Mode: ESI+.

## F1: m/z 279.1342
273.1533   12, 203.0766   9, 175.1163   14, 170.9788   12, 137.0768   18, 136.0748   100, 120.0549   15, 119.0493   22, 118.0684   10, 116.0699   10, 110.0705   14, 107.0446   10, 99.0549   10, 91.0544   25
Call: Small ions: 116.0699 C5H10NO2+, 91.0544 C7H7+. Commonly read as 91.0544 (benzyl or tropylium), though other structures fit. No confident formula. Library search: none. RT = 101 s

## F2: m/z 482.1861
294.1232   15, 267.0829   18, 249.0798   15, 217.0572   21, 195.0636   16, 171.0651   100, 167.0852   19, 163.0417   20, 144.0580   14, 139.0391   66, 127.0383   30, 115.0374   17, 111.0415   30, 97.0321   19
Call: C19H32NO13+; most likely C19H28O13 as [M+NH4]+. No structure assigned. This ion alone may not settle the call. Confidence 0.74. RT = 148 s.
Fragment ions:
- 127.0383 = C6H7O3+
- 139.0391 = C7H7O3+
- 167.0852 = C13H11+
- 171.0651 = C8H11O4+
- 195.0636 = C10H11O4+
- 217.0572 = C5H13O9+

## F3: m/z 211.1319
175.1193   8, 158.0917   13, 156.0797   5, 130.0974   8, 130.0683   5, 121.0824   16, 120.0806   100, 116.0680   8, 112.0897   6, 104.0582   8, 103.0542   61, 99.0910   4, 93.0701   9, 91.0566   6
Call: Small ions: 93.0701 C7H9+. No confident formula. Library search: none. RT = 72 s

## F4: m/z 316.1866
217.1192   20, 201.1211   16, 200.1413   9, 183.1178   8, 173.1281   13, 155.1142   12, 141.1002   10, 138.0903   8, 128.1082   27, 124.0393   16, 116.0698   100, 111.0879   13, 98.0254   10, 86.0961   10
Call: C14H26N3O5+; most likely C14H25N3O5 as [M+H]+. No structure assigned. Confidence 0.76. RT = 64 s.
Chance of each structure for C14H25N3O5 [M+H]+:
- Ser-Leu-Pro, CC(C)CC(NC(=O)C(N)CO)C(=O)N1CCCC1C(=O)O, p=0.14
- Ser-Ile-Pro, CCC(C)C(NC(=O)C(N)CO)C(=O)N1CCCC1C(=O)O, p=0.14
- Thr-Val-Pro, CC(C)C(NC(=O)C(N)C(C)O)C(=O)N1CCCC1C(=O)O, p=0.13
- Val-Thr-Pro, CC(C)C(N)C(=O)NC(C(=O)N1CCCC1C(=O)O)C(C)O, p=0.12
- Leu-Ser-Pro, CC(C)CC(N)C(=O)NC(CO)C(=O)N1CCCC1C(=O)O, p=0.08
- other, p=0.39
Fragment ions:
- 86.0961 = C5H12N+
- 116.0698 = C5H10NO2+
- 124.0393 = C6H6NO2+
- 128.1082 = C7H14NO+
- 138.0903 = C8H12NO+
- 173.1281 = C8H17N2O2+
- 217.1192 = C9H17N2O4+ (C5H9NO lost)

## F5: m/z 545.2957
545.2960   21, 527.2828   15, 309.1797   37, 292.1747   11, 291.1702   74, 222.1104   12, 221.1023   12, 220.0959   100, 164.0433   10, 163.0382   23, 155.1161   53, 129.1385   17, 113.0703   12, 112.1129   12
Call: Mass differences fit H2O to 527.2828. Small ions: 129.1385 C7H17N2+, 112.1129 C7H14N+. No confident formula. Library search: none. RT = 153 s

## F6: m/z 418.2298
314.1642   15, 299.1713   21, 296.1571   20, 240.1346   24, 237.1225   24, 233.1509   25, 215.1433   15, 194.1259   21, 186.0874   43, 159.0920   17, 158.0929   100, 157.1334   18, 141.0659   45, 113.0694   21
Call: No confident formula. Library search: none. RT = 87 s

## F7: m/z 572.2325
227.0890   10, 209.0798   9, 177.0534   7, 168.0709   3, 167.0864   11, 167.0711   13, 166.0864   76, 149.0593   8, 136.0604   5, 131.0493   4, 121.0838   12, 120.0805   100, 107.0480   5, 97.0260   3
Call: Best ion formula, uncertain: C26H38NO13+. Confidence 0.83. RT = 47 s.
Fragment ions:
- 107.0480 = C7H7O+
- 131.0493 = C9H7O+
- 136.0604 = C4H10NO4+
- 149.0593 = C9H9O2+
- 166.0864 = C9H12NO2+
- 167.0711 = C9H11O3+
- 167.0864 = C13H11+
- 177.0534 = C10H9O3+
- 209.0798 = C11H13O4+

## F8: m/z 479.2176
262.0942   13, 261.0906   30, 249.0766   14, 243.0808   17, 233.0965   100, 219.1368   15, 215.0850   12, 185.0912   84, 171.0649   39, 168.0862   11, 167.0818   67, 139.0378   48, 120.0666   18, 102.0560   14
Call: Small ions: 102.0560 C4H8NO2+. No confident formula. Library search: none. RT = 152 s

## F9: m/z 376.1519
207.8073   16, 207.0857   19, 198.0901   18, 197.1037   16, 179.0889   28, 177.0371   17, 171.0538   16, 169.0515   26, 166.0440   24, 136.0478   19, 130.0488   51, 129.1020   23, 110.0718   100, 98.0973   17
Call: Small ions: 98.0973 C6H12N+. No confident formula. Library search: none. RT = 105 s

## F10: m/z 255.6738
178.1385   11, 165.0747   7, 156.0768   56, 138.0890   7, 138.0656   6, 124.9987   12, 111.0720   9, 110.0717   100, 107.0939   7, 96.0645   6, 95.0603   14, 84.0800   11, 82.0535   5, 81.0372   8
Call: No confident formula. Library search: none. RT = 61 s

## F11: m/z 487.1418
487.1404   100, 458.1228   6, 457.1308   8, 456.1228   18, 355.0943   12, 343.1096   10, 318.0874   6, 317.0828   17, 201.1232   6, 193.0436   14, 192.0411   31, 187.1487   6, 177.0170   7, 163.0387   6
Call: Mass differences fit CH2O to 457.1308, C12H20O10 to 163.0387. No confident formula. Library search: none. RT = 147 s

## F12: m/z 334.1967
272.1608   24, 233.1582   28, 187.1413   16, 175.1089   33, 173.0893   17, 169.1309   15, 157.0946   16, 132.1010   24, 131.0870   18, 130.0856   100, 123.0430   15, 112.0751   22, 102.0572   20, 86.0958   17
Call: Small ions: 86.0958 C5H12N+. Commonly read as 86.0958 (leucine or isoleucine immonium), though other structures fit. No confident formula. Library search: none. RT = 132 s

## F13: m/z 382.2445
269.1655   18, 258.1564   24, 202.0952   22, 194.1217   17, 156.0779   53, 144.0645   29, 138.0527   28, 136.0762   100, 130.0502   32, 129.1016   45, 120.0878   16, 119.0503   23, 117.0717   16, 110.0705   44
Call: Tentatively CCC(C)C(NC(=O)C(N)CC(C)C)C(=O)NC(Cc1cnc[nH]1)C(=O)O or a related isomer (C18H31N5O4, [M+H]+). Class: Polypeptides. A better scan would help confirm this. Confidence 0.52. RT = 81 s.
Fragment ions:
- 110.0705 = C5H8N3+
- 119.0503 = C8H7O+
- 130.0502 = C5H8NO3+
- 136.0762 = C8H10NO+
- 144.0645 = C6H10NO3+
- 258.1564 = C10H20N5O3+
- 269.1655 = C17H21N2O+

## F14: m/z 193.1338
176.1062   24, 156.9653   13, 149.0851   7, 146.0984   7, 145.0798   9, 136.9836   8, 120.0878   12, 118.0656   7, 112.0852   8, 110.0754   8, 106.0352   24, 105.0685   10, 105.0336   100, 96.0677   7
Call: C11H17N2O+; most likely C11H16N2O as [M+H]+. No structure assigned. Confidence 0.86. RT = 94 s.
Chance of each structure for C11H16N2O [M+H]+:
- Aminobutyl benzamide, NCCCCNC(=O)c1ccccc1, p=0.13
- other, p=0.87
Fragment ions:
- 105.0336 = C7H5O+ (C4H12N2 lost)
- 105.0685 = C8H9+ (C3H8N2O lost)
- 118.0656 = C8H8N+ (C3H9NO lost)
- 176.1062 = C11H14NO+ (NH3 lost)

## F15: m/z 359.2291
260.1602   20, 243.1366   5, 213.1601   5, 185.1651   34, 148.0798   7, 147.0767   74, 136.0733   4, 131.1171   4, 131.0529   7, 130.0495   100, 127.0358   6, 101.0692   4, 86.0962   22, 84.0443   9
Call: Tentatively Val-Ile-Gln, CCC(C)C(NC(=O)C(N)C(C)C)C(=O)NC(CCC(N)=O)C(=O)O or a related isomer (C16H30N4O5, [M+H]+). Class: Polypeptides. Confidence 0.50. RT = 64 s.
Chance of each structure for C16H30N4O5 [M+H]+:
- Val-Leu-Gln, CC(C)CC(NC(=O)C(N)C(C)C)C(=O)NC(CCC(N)=O)C(=O)O, p=0.30
- Val-Ile-Gln, CCC(C)C(NC(=O)C(N)C(C)C)C(=O)NC(CCC(N)=O)C(=O)O, p=0.11
- other, p=0.59
Fragment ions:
- 84.0443 = C4H6NO+
- 86.0962 = C5H12N+
- 130.0495 = C5H8NO3+
- 131.1171 = C6H15N2O+
- 147.0767 = C5H11N2O3+
- 185.1651 = C10H21N2O+
- 213.1601 = C11H21N2O2+
- 260.1602 = C11H22N3O4+ (C5H9NO lost)

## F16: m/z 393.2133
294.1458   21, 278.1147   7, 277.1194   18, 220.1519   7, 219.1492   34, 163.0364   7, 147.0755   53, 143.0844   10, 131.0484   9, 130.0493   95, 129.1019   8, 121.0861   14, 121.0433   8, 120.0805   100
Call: Tentatively Val-Phe-Gln, CC(C)C(N)C(=O)NC(Cc1ccccc1)C(=O)NC(CCC(N)=O)C(=O)O or a related isomer (C19H28N4O5, [M+H]+). Confidence 0.52. RT = 133 s.
Chance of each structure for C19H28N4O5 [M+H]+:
- Val-Phe-Gln, CC(C)C(N)C(=O)NC(Cc1ccccc1)C(=O)NC(CCC(N)=O)C(=O)O, p=0.38
- Phe-Val-Gln, CC(C)C(NC(=O)C(N)Cc1ccccc1)C(=O)NC(CCC(N)=O)C(=O)O, p=0.10
- other, p=0.52
Fragment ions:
- 130.0493 = C5H8NO3+
- 131.0484 = C9H7O+
- 143.0844 = C11H11+
- 147.0755 = C5H11N2O3+
- 163.0364 = C4H7N2O5+
- 219.1492 = C13H19N2O+
- 277.1194 = C14H17N2O4+
- 278.1147 = C13H16N3O4+
- 294.1458 = C14H20N3O4+ (C5H9NO lost)

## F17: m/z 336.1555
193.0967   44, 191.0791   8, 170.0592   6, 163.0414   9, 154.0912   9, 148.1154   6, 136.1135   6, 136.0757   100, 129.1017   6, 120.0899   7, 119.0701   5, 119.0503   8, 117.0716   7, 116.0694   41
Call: C16H22N3O5+; most likely C16H21N3O5 as [M+H]+. No structure assigned. Confidence 0.89. RT = 146 s.
Chance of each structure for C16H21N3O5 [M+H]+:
- Gly-Tyr-Pro, NCC(=O)NC(Cc1ccc(O)cc1)C(=O)N1CCCC1C(=O)O, p=0.22
- Tyr-Gly-Pro, NC(Cc1ccc(O)cc1)C(=O)NCC(=O)N1CCCC1C(=O)O, p=0.10
- NCC(=O)NC(Cc1cccc(O)c1)C(=O)N1CCCC1C(=O)O (in silico), p=0.03
- other, p=0.65
Fragment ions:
- 116.0694 = C5H10NO2+
- 119.0503 = C8H7O+
- 119.0701 = C5H11O3+
- 136.0757 = C8H10NO+
- 136.1135 = C9H14N+
- 170.0592 = C11H8NO+
- 193.0967 = C10H13N2O2+

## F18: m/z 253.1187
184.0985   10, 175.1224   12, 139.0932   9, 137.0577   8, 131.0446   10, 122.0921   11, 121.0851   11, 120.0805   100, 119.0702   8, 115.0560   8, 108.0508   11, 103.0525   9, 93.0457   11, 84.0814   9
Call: C12H17N2O4+; most likely C12H16N2O4 as [M+H]+. No structure assigned. Class: Carboxylic acids and derivatives. Confidence 0.76. RT = 85 s.
Fragment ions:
- 84.0814 = C5H10N+
- 93.0457 = C5H5N2+
- 119.0702 = C5H11O3+
- 131.0446 = C4H7N2O3+
- 175.1224 = C11H15N2+ (CH2O4 lost)
- 184.0985 = C9H14NO3+ (C3H3NO lost)

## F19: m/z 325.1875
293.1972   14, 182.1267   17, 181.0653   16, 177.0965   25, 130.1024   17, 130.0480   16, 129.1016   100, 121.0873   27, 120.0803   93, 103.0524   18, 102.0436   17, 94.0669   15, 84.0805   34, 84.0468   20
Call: Small ions: 84.0805 C5H10N+. Commonly read as 84.0805 (lysine or pipecolate immonium), though other structures fit. No confident formula. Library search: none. RT = 117 s

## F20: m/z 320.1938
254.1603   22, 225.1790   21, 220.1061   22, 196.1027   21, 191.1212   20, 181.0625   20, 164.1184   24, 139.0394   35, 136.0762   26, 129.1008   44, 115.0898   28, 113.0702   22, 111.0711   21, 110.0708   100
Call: No confident formula. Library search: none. RT = 126 s

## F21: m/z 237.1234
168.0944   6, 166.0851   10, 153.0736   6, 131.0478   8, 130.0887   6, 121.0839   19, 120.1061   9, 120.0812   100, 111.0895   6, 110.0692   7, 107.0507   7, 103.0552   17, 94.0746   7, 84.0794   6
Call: C12H17N2O3+; most likely C12H16N2O3 as [M+H]+. No structure assigned. Class: Carboxylic acids and derivatives. Confidence 0.74. RT = 103 s.
Chance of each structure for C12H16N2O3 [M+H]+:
- beta-Ala-Phe, NCCC(=O)NC(Cc1ccccc1)C(=O)O, p=0.21
- Ala-phe, CC(N)C(=O)NC(Cc1ccccc1)C(=O)O, p=0.06
- other, p=0.73
Fragment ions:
- 84.0794 = C5H10N+
- 103.0552 = C8H7+
- 131.0478 = C9H7O+
- 166.0851 = C9H12NO2+ (C3H5NO lost)

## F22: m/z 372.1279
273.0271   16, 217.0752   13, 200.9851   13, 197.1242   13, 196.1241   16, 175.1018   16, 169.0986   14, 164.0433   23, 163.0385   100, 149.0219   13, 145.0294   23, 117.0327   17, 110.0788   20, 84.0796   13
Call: Best ion formula, uncertain: C16H22NO9+. Confidence 0.56. RT = 141 s.
Fragment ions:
- 84.0796 = C5H10N+
- 117.0327 = C8H5O+
- 145.0294 = C9H5O2+
- 149.0219 = C8H5O3+
- 163.0385 = C9H7O3+

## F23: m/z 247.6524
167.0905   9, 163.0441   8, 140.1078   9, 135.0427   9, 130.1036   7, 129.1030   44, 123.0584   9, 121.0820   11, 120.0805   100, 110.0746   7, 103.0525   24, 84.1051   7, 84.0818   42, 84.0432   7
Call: No confident formula. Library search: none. RT = 99 s

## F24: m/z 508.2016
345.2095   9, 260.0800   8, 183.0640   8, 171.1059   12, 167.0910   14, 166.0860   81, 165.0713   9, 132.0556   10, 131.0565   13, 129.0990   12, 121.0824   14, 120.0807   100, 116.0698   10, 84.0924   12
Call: Small ions: 116.0698 C5H10NO2+. No confident formula. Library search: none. RT = 49 s

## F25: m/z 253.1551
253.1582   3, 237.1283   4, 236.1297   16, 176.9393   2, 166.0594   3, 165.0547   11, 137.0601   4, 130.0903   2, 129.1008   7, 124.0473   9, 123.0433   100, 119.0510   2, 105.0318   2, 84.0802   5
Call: [M+H]+ of C13H20N2O3, probably N-(4-aminobutyl)-3-(3,4-dihydroxyphenyl)propanimidic acid, NCCCCNC(=O)CCc1ccc(O)c(O)c1. Class: Phenols. Confidence 0.70. RT = 50 s.
Chance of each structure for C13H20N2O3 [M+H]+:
- N-(4-aminobutyl)-3-(3,4-dihydroxyphenyl)propanimidic acid, NCCCCNC(=O)CCc1ccc(O)c(O)c1, p=0.70
- other, p=0.30
Fragment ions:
- 84.0802 = C5H10N+
- 123.0433 = C7H7O2+ from *Cc1ccc(O)c(O)c1
- 137.0601 = C8H9O2+ from *CCc1ccc(O)c(O)c1
- 165.0547 = C9H9O3+ from *C(=O)CCc1ccc(O)c(O)c1
- 236.1297 = C13H18NO3+ (NH3 lost)

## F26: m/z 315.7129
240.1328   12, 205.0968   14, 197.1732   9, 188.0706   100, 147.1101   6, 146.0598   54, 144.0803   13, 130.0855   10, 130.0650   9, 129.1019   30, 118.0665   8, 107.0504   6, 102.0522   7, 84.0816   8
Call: Small ions: 84.0816 C5H10N+. No confident formula. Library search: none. RT = 109 s

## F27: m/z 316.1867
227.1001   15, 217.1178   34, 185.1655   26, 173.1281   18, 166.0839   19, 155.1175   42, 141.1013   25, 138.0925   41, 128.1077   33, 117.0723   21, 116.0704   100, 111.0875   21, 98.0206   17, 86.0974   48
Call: Best ion formula, uncertain: C14H26N3O5+. Confidence 0.55. RT = 63 s.
Chance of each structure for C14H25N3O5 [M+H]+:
- Ser-Ile-Pro, CCC(C)C(NC(=O)C(N)CO)C(=O)N1CCCC1C(=O)O, p=0.14
- Ser-Leu-Pro, CC(C)CC(NC(=O)C(N)CO)C(=O)N1CCCC1C(=O)O, p=0.09
- Leu-Ser-Pro, CC(C)CC(N)C(=O)NC(CO)C(=O)N1CCCC1C(=O)O, p=0.08
- Thr-Val-Pro, CC(C)C(NC(=O)C(N)C(C)O)C(=O)N1CCCC1C(=O)O, p=0.06
- other, p=0.63
Fragment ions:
- 86.0974 = C5H12N+
- 116.0704 = C5H10NO2+
- 128.1077 = C7H14NO+
- 138.0925 = C8H12NO+
- 141.1013 = C7H13N2O+
- 155.1175 = C8H15N2O+
- 173.1281 = C8H17N2O2+
- 185.1655 = C10H21N2O+
- 217.1178 = C9H17N2O4+ (C5H9NO lost)

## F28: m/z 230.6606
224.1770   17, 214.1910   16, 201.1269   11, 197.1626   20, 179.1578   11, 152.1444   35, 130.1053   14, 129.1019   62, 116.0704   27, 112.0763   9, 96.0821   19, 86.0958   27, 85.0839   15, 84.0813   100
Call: No confident formula. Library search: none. RT = 145 s

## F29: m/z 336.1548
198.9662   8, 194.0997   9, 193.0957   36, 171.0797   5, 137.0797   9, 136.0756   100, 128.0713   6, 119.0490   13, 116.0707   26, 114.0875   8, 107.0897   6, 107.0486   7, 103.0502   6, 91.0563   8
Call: Best ion formula, uncertain: C16H22N3O5+. Confidence 0.55. RT = 145 s.
Chance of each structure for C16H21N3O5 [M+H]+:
- Gly-Tyr-Pro, NCC(=O)NC(Cc1ccc(O)cc1)C(=O)N1CCCC1C(=O)O, p=0.19
- Tyr-Gly-Pro, NC(Cc1ccc(O)cc1)C(=O)NCC(=O)N1CCCC1C(=O)O, p=0.04
- NCC(=O)NC(Cc1cccc(O)c1)C(=O)N1CCCC1C(=O)O (in silico), p=0.03
- other, p=0.74
Fragment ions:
- 103.0502 = C3H7N2O2+
- 107.0486 = C7H7O+
- 116.0707 = C5H10NO2+
- 119.0490 = C8H7O+
- 128.0713 = C6H10NO2+
- 136.0756 = C8H10NO+
- 171.0797 = C12H11O+
- 193.0957 = C10H13N2O2+

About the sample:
Source: Solanum tuberosum
Mass spectrometer: maXis Impact
Treatment: Baked
Strain: Atlantic
Method: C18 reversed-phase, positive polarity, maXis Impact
Material: potato tuber
Flesh color: White
Data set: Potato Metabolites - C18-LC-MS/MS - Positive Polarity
Keywords: Potato metabolites
Accession: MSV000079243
